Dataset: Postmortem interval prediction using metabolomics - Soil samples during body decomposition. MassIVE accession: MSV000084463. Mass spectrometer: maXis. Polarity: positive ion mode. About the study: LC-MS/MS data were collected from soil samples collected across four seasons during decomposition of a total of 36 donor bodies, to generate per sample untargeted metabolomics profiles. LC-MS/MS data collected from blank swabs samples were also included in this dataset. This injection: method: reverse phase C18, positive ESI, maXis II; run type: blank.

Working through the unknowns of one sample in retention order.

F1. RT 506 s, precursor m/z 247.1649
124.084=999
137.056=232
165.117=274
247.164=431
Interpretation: Tentative composition C12H19N6+. This scan alone may not settle the call.

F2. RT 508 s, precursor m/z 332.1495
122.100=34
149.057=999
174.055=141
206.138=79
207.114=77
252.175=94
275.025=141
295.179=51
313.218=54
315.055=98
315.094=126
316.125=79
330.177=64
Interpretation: The ion is C18H22NO5+. This scan alone may not settle the call.

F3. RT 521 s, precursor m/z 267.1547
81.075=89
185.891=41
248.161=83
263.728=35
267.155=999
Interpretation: Tentative composition C13H24NaO4+. This scan alone may not settle the call.

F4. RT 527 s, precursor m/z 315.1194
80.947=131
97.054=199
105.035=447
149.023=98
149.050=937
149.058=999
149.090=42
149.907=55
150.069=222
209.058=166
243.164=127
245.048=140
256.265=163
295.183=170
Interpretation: [M+H]+ of C18H18O5; best candidate, uncertain: Diethylene glycol dibenzoate, O=C(OCCOCCOC(=O)c1ccccc1)c1ccccc1.

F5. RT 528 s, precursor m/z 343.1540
105.035=213 = C7H5O+ benzoyl
106.033=86
157.017=79
160.837=77
163.016=86
163.074=999 = C10H11O2+
163.977=47
164.078=49
247.164=43
283.136=68 = C18H19O3+
327.083=77
341.059=43
341.189=59
341.259=90
Interpretation: [M+H]+ of C20H22O5, probably Di(propylene glycol) dibenzoate, CC(COCC(C)OC(=O)c1ccccc1)OC(=O)c1ccccc1.
Structure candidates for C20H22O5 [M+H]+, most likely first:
  Di(propylene glycol) dibenzoate, CC(COCC(C)OC(=O)c1ccccc1)OC(=O)c1ccccc1, p=0.83
  3-(3-benzoyloxypropoxy)propyl benzoate, O=C(OCCCOCCCOC(=O)c1ccccc1)c1ccccc1, p=0.04
  something else, p=0.13

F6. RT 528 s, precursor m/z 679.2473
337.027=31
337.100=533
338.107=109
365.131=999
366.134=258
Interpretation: Formula candidates: C29H43O18+ 0.09. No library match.

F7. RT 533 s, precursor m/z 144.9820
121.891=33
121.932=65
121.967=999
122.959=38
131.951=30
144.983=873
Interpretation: Tentative composition C5H2N2NaS+. This scan alone may not settle the call. Some main peaks are unassigned, so the spectrum may be mixed.

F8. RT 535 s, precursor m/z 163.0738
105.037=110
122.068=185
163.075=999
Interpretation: The ion is C10H11O2+. This scan alone may not settle the call.

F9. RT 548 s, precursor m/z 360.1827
105.033=129 = C7H5O+
106.036=126
149.065=60
160.033=47
163.006=107
163.075=999 = C10H11O2+
164.074=173
165.081=67
221.104=62
302.207=76
343.140=104
358.242=47
358.287=96
Interpretation: Likely Di(propylene glycol) dibenzoate, CC(COCC(C)OC(=O)c1ccccc1)OC(=O)c1ccccc1 or a close isomer (C20H22O5, [M+NH4]+). Class: Benzene and substituted derivatives. This scan alone may not settle the call.
Structure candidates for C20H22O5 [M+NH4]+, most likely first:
  Di(propylene glycol) dibenzoate, CC(COCC(C)OC(=O)c1ccccc1)OC(=O)c1ccccc1, p=0.46
  2-(2-benzoyloxypropoxy)propyl benzoate, CC(COC(=O)c1ccccc1)OCC(C)OC(=O)c1ccccc1, p=0.19
  2-(1-benzoyloxypropan-2-yloxy)propyl benzoate, CC(COC(=O)c1ccccc1)OC(C)COC(=O)c1ccccc1, p=0.09
  3-(3-benzoyloxypropoxy)propyl benzoate, O=C(OCCCOCCCOC(=O)c1ccccc1)c1ccccc1, p=0.08
  something else, p=0.18

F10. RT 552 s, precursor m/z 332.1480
149.059=999 = C9H9O2+
150.031=249
162.986=151
179.101=185
184.902=166
227.201=204
257.152=253 = C17H21O2+
284.831=132
287.829=158
316.970=45
Interpretation: The ion is C18H22NO5+. This scan alone may not settle the call.

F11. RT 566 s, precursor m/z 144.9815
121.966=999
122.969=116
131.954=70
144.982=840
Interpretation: Likely inorganic or metal-containing ion.

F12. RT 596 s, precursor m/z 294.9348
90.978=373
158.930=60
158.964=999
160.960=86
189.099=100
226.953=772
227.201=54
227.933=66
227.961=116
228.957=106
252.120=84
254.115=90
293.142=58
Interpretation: Reads as salt cluster ion (C4H4O8Na5+). This scan alone may not settle the call.

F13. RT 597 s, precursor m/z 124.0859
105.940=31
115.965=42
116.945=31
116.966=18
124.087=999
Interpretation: Likely inorganic or metal-containing ion. This scan alone may not settle the call.

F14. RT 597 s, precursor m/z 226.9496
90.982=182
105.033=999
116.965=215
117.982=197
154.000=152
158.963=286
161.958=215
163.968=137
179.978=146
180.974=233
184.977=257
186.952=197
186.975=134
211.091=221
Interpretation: Likely inorganic or metal-containing ion. This scan alone may not settle the call.

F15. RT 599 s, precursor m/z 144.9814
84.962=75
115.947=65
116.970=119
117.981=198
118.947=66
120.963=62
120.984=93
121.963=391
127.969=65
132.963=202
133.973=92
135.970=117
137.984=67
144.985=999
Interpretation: Tentative composition C5H2N2NaS+. This scan alone may not settle the call. Some main peaks are unassigned, so the spectrum may be mixed.

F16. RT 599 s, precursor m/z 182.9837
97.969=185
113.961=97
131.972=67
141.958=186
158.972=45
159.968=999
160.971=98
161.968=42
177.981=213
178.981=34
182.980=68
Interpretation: Likely inorganic or metal-containing ion.

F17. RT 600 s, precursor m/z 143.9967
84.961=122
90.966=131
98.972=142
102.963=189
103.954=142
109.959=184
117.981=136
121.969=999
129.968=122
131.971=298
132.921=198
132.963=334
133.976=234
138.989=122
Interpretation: Likely inorganic or metal-containing ion. This scan alone may not settle the call.
